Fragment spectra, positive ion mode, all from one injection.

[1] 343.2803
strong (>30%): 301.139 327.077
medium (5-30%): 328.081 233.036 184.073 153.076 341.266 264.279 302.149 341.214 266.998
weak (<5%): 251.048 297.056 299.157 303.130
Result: Tentative composition C20H39O4+. A better scan would help confirm this. Much of the strong signal is not assigned to this ion. Retention 6.6 min.

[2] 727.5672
strong (>30%): 184.073 [C5H15NO4P+]
medium (5-30%): 544.510 [C36H66NO2+] 668.494 [C38H71NO6P+ (C3H9N lost)] 542.495 [C36H64NO2+] 146.982 545.503 666.447 544.462 667.457 542.454 669.497 543.497
weak (<5%): 135.001 502.491 727.570 [C41H80N2O6P+ precursor]
Result: Probably SM 36:3;O2, C41H79N2O6P, as [M+H]+. A better scan would help confirm this. Retention 7.4 min.

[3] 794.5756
strong (>30%): 184.073 [C5H15NO4P+]
medium (5-30%): 146.981 611.503 735.486 589.511 612.495 185.079 [C9H13O4+] 794.581
weak (<5%): 184.028 186.077 165.000
Result: Likely formula C45H80NO8P ([M+H]+, ion C45H81NO8P+). Likely class: Glycerophospholipids. A better scan would help confirm this. Retention 7.6 min.

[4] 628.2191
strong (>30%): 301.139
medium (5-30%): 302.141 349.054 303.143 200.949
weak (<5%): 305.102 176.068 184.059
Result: Ranked ion formulas (unconfirmed): C26H39NNaO15+ 0.25. Retention 7.8 min.

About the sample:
Source given for the study: animalia
Acquired on: maXis
Preparation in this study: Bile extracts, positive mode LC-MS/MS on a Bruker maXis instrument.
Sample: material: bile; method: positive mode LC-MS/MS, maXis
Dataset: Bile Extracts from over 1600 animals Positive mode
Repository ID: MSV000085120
